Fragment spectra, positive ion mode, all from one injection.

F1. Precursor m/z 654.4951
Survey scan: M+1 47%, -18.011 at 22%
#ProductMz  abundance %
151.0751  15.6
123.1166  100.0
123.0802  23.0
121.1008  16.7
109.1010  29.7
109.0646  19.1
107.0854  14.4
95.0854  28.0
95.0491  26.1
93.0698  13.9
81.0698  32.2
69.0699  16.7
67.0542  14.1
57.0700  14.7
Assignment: Ion C37H68NO8+, likely [M+NH4]+ of C37H64O8; structure open. Elutes at 7.7 min. CE 32.
Peak assignments: 57.0700 C4H9+ | 67.0542 C5H7+ | 69.0699 C5H9+ | 81.0698 C6H9+ | 93.0698 C7H9+ | 95.0491 C6H7O+ | 95.0854 C7H11+ | 107.0854 C8H11+ | 109.0646 C7H9O+ | 109.1010 C8H13+ | 151.0751 C9H11O2+

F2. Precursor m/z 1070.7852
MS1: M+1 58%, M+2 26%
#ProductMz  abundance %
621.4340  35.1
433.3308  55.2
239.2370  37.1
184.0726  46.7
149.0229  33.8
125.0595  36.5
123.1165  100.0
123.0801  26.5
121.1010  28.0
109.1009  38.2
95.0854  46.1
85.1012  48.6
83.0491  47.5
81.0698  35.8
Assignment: By mass alone: 109.1009 C8H13+, 95.0854 C7H11+, 85.1012 C6H13+, 81.0698 C6H9+. Elutes at 7.7 min. CE 32.

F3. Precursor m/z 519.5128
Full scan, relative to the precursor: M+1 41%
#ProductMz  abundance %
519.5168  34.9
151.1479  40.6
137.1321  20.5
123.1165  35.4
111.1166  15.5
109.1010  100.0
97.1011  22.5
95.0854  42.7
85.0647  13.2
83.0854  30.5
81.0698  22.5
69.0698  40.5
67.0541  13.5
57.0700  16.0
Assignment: Candidate ion formulas, none certain: C35H67O2+, score 0.78. If C35H67O2+: assigned ions: 151.1479 C11H19+, 137.1321 C10H17+, 111.1166 C8H15+, 109.1010 C8H13+, 97.1011 C7H13+, 95.0854 C7H11+, 85.0647 C5H9O+, 83.0854 C6H11+, 81.0698 C6H9+, 69.0698 C5H9+, 67.0541 C5H7+, 57.0700 C4H9+. Elutes at 7.7 min. CE 32.

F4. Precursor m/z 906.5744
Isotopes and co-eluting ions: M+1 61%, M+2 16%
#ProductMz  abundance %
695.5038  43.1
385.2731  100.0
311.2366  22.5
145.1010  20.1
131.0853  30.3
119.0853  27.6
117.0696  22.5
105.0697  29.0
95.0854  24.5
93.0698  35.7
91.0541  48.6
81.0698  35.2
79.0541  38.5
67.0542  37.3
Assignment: By mass alone: 145.1010 C11H13+, 131.0853 C10H11+, 119.0853 C9H11+, 117.0696 C9H9+, 105.0697 C8H9+, 95.0854 C7H11+, 93.0698 C7H9+, 91.0541 C7H7+, 81.0698 C6H9+, 79.0541 C6H7+, 67.0542 C5H7+. Commonly read as 91.0541 (benzyl or tropylium), though other structures fit. Elutes at 7.7 min. CE 32.

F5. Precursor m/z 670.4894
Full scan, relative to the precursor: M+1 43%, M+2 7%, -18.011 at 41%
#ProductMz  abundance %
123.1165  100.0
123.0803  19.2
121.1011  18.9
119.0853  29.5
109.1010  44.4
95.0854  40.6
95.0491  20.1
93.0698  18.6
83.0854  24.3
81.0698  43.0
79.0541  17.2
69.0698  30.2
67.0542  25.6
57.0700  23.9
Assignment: Candidate ion formulas, none certain: C37H68NO9+, score 0.57. If C37H68NO9+: assigned ions: 119.0853 C9H11+, 109.1010 C8H13+, 95.0854 C7H11+, 95.0491 C6H7O+, 93.0698 C7H9+, 83.0854 C6H11+, 81.0698 C6H9+, 79.0541 C6H7+, 69.0698 C5H9+, 67.0542 C5H7+, 57.0700 C4H9+. Elutes at 7.7 min. CE 32.

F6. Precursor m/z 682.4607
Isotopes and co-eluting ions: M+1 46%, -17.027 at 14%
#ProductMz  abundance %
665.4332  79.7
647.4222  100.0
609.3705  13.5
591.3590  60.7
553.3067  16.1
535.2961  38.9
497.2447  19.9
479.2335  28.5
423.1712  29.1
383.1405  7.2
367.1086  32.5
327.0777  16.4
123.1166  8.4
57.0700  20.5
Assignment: Losses from the precursor: NH3 to 665.4332, H2O + NH3 to 647.4222. By mass alone: 57.0700 C4H9+. Elutes at 7.8 min. CE 32.

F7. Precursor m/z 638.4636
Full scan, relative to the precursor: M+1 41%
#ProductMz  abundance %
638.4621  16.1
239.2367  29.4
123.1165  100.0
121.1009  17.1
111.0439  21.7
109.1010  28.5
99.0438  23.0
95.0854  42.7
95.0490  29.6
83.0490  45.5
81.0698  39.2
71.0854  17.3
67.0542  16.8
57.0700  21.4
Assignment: Ion C36H64NO8+, likely [M+NH4]+ of C36H60O8; structure open. Elutes at 7.8 min. CE 32.
Peak assignments: 57.0700 C4H9+ | 67.0542 C5H7+ | 71.0854 C5H11+ | 81.0698 C6H9+ | 83.0490 C5H7O+ | 95.0490 C6H7O+ | 95.0854 C7H11+ | 99.0438 C5H7O2+ | 109.1010 C8H13+ | 111.0439 C6H7O2+ | 239.2367 C16H31O+ | 638.4621 C36H64NO8+ precursor

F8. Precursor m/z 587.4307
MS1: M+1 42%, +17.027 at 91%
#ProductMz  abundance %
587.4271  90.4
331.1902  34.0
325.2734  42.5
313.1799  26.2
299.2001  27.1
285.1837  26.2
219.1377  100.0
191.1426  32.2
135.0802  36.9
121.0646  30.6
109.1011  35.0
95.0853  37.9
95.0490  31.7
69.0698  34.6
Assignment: Best ion formula, uncertain: C36H59O6+. Elutes at 7.8 min. CE 32.
Peak assignments: 69.0698 C5H9+ | 95.0490 C6H7O+ | 95.0853 C7H11+ | 109.1011 C8H13+ | 121.0646 C8H9O+ | 135.0802 C9H11O+ | 191.1426 C13H19O+ | 219.1377 C14H19O2+ | 285.1837 C19H25O2+ | 299.2001 C20H27O2+ | 313.1799 C20H25O3+ | 325.2734 C20H37O3+ | 331.1902 C20H27O4+ | 587.4271 C36H59O6+ precursor

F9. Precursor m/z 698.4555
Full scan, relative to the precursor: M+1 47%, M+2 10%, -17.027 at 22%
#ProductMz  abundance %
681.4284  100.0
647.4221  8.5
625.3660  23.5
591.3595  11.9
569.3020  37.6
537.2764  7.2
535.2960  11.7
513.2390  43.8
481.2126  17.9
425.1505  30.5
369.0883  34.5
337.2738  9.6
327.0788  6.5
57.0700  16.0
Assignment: Losses from the precursor: NH3 to 681.4284. By mass alone: 57.0700 C4H9+. Elutes at 7.8 min. CE 32.

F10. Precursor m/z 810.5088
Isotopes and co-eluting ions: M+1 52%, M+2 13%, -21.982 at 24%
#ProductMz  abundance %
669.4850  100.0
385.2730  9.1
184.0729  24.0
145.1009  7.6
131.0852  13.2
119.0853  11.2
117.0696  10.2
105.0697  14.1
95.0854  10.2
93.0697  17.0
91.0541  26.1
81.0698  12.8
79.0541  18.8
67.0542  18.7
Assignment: Ion formula C47H73NO8P+; adduct and structure open. Elutes at 7.8 min. CE 32.
Peak assignments: 67.0542 C5H7+ | 79.0541 C6H7+ | 81.0698 C6H9+ | 91.0541 C7H7+ | 93.0697 C7H9+ | 95.0854 C7H11+ | 105.0697 C8H9+ | 117.0696 C9H9+ | 119.0853 C9H11+ | 131.0852 C10H11+ | 145.1009 C11H13+ | 184.0729 C5H15NO4P+

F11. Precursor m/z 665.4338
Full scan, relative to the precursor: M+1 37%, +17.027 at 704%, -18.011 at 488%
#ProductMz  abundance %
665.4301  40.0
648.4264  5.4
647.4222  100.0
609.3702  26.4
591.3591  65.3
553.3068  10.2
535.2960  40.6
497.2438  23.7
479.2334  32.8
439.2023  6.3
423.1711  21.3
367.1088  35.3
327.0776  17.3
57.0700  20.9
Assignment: Candidate ion formulas, none certain: C41H62O5P+, score 0.22; C31H61N4O11+, score 0.14. Losses from the precursor: H2O to 647.4222, C4H8 to 609.3702. By mass alone: 57.0700 C4H9+. Elutes at 7.8 min. CE 32.

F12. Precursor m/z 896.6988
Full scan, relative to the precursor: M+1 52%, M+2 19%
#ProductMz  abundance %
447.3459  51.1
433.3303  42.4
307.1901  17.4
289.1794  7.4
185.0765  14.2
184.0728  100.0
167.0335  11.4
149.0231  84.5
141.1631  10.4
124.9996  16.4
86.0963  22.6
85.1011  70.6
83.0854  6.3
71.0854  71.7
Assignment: By mass alone: 141.1631 C10H21+, 86.0963 C5H12N+, 85.1011 C6H13+, 83.0854 C6H11+, 71.0854 C5H11+. Elutes at 7.8 min. CE 32.

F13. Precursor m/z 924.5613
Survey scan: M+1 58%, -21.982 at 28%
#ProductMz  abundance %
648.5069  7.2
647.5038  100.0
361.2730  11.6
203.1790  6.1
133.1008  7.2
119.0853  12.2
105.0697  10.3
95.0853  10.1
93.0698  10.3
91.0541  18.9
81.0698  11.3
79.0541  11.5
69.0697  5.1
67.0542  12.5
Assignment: Best ion formula, uncertain: C47H84NNaO13P+. Another ion of the same compound would help confirm this. Elutes at 7.8 min. CE 32.
Peak assignments: 67.0542 C5H7+ | 69.0697 C5H9+ | 79.0541 C6H7+ | 81.0698 C6H9+ | 91.0541 C7H7+ | 93.0698 C7H9+ | 95.0853 C7H11+ | 105.0697 C8H9+ | 119.0853 C9H11+ | 133.1008 C10H13+ | 203.1790 C15H23+

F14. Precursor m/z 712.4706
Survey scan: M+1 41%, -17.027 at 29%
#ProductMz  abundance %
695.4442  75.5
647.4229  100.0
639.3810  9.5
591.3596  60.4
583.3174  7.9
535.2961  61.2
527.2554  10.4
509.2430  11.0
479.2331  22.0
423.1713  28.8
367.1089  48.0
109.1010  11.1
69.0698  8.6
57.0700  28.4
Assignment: Losses from the precursor: NH3 to 695.4442. By mass alone: 109.1010 C8H13+, 69.0698 C5H9+, 57.0700 C4H9+. Elutes at 7.8 min. CE 32.

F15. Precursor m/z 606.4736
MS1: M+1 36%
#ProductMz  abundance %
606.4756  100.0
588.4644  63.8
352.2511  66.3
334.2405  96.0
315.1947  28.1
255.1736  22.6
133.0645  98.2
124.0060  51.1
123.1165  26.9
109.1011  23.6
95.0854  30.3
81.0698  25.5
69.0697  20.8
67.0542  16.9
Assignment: Ion formula C36H64NO6+; adduct and structure open. A better scan would help confirm this. Elutes at 7.8 min. CE 32.
Peak assignments: 67.0542 C5H7+ | 69.0697 C5H9+ | 81.0698 C6H9+ | 95.0854 C7H11+ | 109.1011 C8H13+ | 133.0645 C9H9O+ | 255.1736 C18H23O+ | 315.1947 C20H27O3+ | 588.4644 C36H62NO5+ | 606.4756 C36H64NO6+ precursor

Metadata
Organism or sample type: Mus musculus
MS platform: Thermo Q Exactive HF hybrid Orbitrap
This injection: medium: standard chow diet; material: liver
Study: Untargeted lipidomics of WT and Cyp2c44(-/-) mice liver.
